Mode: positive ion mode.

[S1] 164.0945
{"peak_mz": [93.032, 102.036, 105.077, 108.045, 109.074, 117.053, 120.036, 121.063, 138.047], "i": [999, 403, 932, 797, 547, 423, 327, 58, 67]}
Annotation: Best ion formula, uncertain: C7H10N5+. May be an in-source fragment. Observed at 280 s.

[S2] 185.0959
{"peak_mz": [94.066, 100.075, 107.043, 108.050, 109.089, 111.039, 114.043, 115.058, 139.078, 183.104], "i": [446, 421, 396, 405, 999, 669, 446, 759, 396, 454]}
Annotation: No formula scored well. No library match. Observed at 162 s.

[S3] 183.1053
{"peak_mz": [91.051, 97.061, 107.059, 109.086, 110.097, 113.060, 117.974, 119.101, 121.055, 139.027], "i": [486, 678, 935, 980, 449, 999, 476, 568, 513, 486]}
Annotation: No formula scored well. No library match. Observed at 137 s.

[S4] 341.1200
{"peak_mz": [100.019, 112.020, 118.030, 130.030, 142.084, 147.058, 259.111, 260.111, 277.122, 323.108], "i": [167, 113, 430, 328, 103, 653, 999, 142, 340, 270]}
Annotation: Neutral losses: H2O to 323.108. No formula scored well. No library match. Observed at 308 s.

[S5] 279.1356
{"peak_mz": [120.079, 131.060, 132.067, 145.074, 147.092, 148.095], "i": [71, 75, 195, 24, 999, 103], "assignment": ["C8H10N+ (C6H9NO4 lost)", "C8H7N2+ (C6H12O4 lost)", "", "", "C9H11N2+ (piece *n1cnc2cc(C)c(C)cc21)", ""]}
Annotation: Likely alpha-ribazole, Cc1cc2ncn(C3OC(CO)C(O)C3O)c2cc1C (C14H18N2O4, [M+H]+). Confidence 0.81. Observed at 330 s.
Ranked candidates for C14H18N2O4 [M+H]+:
  81% alpha-ribazole, Cc1cc2ncn(C3OC(CO)C(O)C3O)c2cc1C
  19% not listed

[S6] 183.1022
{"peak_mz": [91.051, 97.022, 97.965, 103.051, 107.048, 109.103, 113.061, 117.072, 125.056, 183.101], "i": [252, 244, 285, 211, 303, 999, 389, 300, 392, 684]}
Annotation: Best ion formula, uncertain: C10H15O3+. Some main peaks are unassigned, so the spectrum may be mixed. Observed at 10 s.

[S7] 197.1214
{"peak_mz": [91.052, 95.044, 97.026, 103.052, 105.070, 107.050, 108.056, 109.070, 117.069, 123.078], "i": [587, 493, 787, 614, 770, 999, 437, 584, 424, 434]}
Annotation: No formula scored well. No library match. Observed at 7 s.

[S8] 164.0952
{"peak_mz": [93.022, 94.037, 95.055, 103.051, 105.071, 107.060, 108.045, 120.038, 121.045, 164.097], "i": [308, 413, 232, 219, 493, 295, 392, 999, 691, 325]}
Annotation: Best ion formula, uncertain: C7H10N5+. A better scan would help confirm this. Some main peaks are unassigned, so the spectrum may be mixed. Observed at 189 s.

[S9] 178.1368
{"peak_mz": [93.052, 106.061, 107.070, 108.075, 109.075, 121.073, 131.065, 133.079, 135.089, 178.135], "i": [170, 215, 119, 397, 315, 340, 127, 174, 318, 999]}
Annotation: Neutral losses: C2H7N to 133.079. No formula scored well. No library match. Observed at 285 s.

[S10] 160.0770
{"peak_mz": [101.030, 102.046, 103.050, 115.052, 116.052, 117.056, 130.064, 131.067, 132.081, 142.063], "i": [74, 176, 361, 684, 88, 215, 999, 111, 171, 74], "assignment": ["", "", "", "C9H7+ (CH3NO lost)", "", "", "C9H8N+ (CH2O lost)", "", "C9H10N+ (CO lost)", "C10H8N+ (H2O lost)"]}
Annotation: Likely formula C10H9NO ([M+H]+, ion C10H10NO+). Confidence 0.75. Observed at 203 s.

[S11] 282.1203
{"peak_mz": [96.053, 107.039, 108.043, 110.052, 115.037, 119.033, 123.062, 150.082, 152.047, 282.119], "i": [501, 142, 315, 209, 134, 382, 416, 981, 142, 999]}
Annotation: Likely formula C11H15N5O4 ([M+H]+, ion C11H16N5O4+). Observed at 205 s.

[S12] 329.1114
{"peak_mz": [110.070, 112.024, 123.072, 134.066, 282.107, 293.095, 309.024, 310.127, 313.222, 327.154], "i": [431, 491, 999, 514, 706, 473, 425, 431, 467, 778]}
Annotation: No formula scored well. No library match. Observed at 297 s.

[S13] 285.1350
{"peak_mz": [93.046, 103.054, 104.047, 110.072, 111.073, 120.080, 121.082, 257.142, 268.103, 285.132], "i": [64, 145, 46, 488, 100, 73, 41, 57, 77, 999], "assignment": ["C5H5N2+ (C10H12N2O2 lost)", "C8H7+ (C7H10N4O2 lost)", "", "C5H8N3+ (C10H9NO2 lost)", "", "C8H10N+ (C7H7N3O2 lost)", "", "", "", "precursor"]}
Annotation: Best ion formula, uncertain: C15H17N4O2+. A better scan would help confirm this. Confidence 0.84. Observed at 250 s.
Ranked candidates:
  24% Phe-his, NC(Cc1ccccc1)C(=O)NC(Cc1cnc[nH]1)C(=O)O as [M+H-H2O]+
  23% CYCLO(-HIS-PHE), O=C1NC(Cc2cnc[nH]2)C(=O)NC1Cc1ccccc1 as [M+H]+
  53% not listed

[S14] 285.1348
{"peak_mz": [93.042, 95.056, 103.051, 110.070, 111.071, 120.079, 257.140, 258.147, 268.108, 285.134], "i": [93, 31, 185, 714, 38, 197, 72, 31, 107, 999], "assignment": ["", "", "C3H7N2O2+ (C12H10N2 lost)", "C5H8N3+ (C10H9NO2 lost)", "", "C8H10N+ (C7H7N3O2 lost)", "C14H17N4O+ (CO lost)", "", "C15H14N3O2+ (NH3 lost)", "precursor"]}
Annotation: Best ion formula, uncertain: C15H17N4O2+. Confidence 0.86. Observed at 261 s.
Ranked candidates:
  30% Phe-his, NC(Cc1ccccc1)C(=O)NC(Cc1cnc[nH]1)C(=O)O as [M+H-H2O]+
  30% CYCLO(-HIS-PHE), O=C1NC(Cc2cnc[nH]2)C(=O)NC1Cc1ccccc1 as [M+H]+
  40% not listed

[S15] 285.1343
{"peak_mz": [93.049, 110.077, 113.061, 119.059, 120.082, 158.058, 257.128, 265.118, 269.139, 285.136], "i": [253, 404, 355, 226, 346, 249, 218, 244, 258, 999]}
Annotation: By mass alone: 113.061 C6H9O2+. No formula scored well. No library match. Observed at 241 s.

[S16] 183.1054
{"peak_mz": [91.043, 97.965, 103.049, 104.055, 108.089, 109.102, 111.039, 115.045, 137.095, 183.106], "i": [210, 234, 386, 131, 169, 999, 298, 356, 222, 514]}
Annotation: No formula scored well. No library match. Observed at 101 s.

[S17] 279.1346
{"peak_mz": [120.079, 131.060, 132.067, 145.077, 147.092, 148.096], "i": [65, 71, 181, 25, 999, 114], "assignment": ["C8H10N+ (C6H9NO4 lost)", "C8H7N2+ (C6H12O4 lost)", "C5H10NO3+ (C9H9NO lost)", "", "C9H11N2+ (piece *n1cnc2cc(C)c(C)cc21)", ""]}
Annotation: Likely alpha-ribazole, Cc1cc2ncn(C3OC(CO)C(O)C3O)c2cc1C (C14H18N2O4, [M+H]+). Confidence 0.81. Observed at 328 s.
Ranked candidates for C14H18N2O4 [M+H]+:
  81% alpha-ribazole, Cc1cc2ncn(C3OC(CO)C(O)C3O)c2cc1C
  19% not listed

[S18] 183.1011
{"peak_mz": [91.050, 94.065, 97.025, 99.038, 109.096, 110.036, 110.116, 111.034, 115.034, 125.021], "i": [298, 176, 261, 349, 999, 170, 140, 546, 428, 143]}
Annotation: No formula scored well. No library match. Observed at 16 s.

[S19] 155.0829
{"peak_mz": [66.035, 98.058, 99.085, 107.057, 108.067, 109.111, 113.028, 127.086, 136.071, 137.068], "i": [258, 617, 378, 180, 557, 203, 101, 999, 161, 175], "assignment": ["C4H4N+ (C3H7NO2 lost)", "C5H8NO+ (C2H3NO lost)", "", "", "", "", "", "C6H11N2O+ (CO lost)", "", ""]}
Annotation: Best ion formula, uncertain: C7H11N2O2+. A better scan would help confirm this. Confidence 0.54. Observed at 175 s.
Ranked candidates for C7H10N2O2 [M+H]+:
  25% Cyclo-prolylglycine, O=C1NCC(=O)N2CCCC12
  75% not listed

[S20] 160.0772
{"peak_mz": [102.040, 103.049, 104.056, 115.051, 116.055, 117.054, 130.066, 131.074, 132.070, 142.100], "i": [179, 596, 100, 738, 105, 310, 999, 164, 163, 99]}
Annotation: The ion is C10H10NO+. A better scan would help confirm this. Some main peaks are unassigned, so the spectrum may be mixed. Observed at 197 s.

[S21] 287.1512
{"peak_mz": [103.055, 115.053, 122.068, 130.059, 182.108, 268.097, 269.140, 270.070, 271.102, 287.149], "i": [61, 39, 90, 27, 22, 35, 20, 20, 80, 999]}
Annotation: Neutral losses: H2O to 269.140. No formula scored well. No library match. Observed at 320 s.

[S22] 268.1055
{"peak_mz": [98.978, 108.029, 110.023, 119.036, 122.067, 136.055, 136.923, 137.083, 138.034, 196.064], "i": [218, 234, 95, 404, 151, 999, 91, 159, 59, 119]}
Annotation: The ion is C10H14N5O4+. A better scan would help confirm this. Observed at 155 s.

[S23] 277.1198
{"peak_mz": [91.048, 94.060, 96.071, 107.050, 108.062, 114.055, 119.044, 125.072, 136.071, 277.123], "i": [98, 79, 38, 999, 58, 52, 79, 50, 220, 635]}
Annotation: By mass alone: 125.072 C6H9N2O+. Candidate ion formulas, none certain: C14H17N2O4+ (76% of fragment height). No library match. Observed at 259 s.

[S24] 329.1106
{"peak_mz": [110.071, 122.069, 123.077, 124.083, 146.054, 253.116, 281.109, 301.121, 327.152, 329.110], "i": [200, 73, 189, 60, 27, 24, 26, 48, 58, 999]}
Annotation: Candidate ion formulas, none certain: C12H17N4O7+ (70% of fragment height). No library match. Observed at 309 s.

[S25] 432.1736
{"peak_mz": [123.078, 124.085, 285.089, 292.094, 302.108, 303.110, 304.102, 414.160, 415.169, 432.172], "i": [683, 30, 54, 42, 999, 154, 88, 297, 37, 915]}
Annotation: Neutral losses: H2O to 414.160. Candidate ion formulas, none certain: C19H27N3NaO7+ (97% of fragment height). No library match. Observed at 294 s.

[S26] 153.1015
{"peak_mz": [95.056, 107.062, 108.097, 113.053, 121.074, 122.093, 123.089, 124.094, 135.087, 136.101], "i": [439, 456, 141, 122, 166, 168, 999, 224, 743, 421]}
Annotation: Best ion formula, uncertain: C8H13N2O+. Observed at 310 s.

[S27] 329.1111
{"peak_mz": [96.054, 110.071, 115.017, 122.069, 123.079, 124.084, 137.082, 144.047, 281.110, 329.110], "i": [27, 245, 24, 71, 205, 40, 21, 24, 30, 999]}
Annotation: Best ion formula, uncertain: C15H18N2NaO5+. This ion alone may not settle the call. Confidence 0.76. Observed at 321 s.

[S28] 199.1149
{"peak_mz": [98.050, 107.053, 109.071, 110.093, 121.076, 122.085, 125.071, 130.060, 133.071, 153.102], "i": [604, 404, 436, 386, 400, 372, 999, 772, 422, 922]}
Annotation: No formula scored well. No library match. Observed at 212 s.

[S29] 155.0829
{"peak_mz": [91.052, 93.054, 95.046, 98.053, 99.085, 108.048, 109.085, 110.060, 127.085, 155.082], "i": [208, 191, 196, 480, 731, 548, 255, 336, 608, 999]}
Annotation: Best ion formula, uncertain: C7H11N2O2+. A better scan would help confirm this. Some main peaks are unassigned, so the spectrum may be mixed. Observed at 192 s.

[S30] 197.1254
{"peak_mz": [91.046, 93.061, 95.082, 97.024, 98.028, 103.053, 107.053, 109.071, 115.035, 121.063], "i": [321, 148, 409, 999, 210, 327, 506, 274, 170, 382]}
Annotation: No formula scored well. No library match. Observed at 5 s.

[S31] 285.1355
{"peak_mz": [93.041, 95.056, 103.051, 110.071, 111.068, 120.080, 257.139, 267.125, 268.106, 285.135], "i": [64, 35, 153, 762, 63, 168, 76, 39, 136, 999], "assignment": ["", "", "C3H7N2O2+ (C12H10N2 lost)", "C5H8N3+ (C10H9NO2 lost)", "", "C8H10N+ (C7H7N3O2 lost)", "C14H17N4O+ (CO lost)", "C15H15N4O+ (H2O lost)", "C15H14N3O2+ (NH3 lost)", "precursor"]}
Annotation: Best ion formula, uncertain: C15H17N4O2+. Confidence 0.86. Observed at 258 s.
Ranked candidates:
  30% Phe-his, NC(Cc1ccccc1)C(=O)NC(Cc1cnc[nH]1)C(=O)O as [M+H-H2O]+
  30% CYCLO(-HIS-PHE), O=C1NC(Cc2cnc[nH]2)C(=O)NC1Cc1ccccc1 as [M+H]+
  40% not listed

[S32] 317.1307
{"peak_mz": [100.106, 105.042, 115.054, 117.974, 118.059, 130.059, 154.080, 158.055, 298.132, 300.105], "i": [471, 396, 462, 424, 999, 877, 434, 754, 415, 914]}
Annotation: Neutral losses: NH3 to 300.105. No formula scored well. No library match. Observed at 239 s.

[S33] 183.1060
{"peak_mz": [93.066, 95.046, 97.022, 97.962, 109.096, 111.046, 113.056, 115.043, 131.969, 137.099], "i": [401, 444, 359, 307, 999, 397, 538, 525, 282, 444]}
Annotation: Neutral losses: CH2O2 to 137.099, C5H8 to 115.043. No formula scored well. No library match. Observed at 4 s.

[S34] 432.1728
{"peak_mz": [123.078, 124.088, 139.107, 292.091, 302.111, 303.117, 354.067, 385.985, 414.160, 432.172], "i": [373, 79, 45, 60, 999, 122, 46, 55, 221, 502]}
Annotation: Neutral losses: H2O to 414.160. Candidate ion formulas, none certain: C22H24F2N3O4+ (82% of fragment height); C19H27N3NaO7+ (82% of fragment height). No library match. Observed at 286 s.

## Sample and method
Source: Streptomyces
Acquired on: micrOTOF-Q II
Medium: A1 liquid medium
Setting: deep sea
Extract: ethyl acetate
Insecticidal activity class: C
Material: bacterial culture extract
Method: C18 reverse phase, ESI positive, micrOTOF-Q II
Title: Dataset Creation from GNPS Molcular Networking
Keywords: Marine, Bacteria
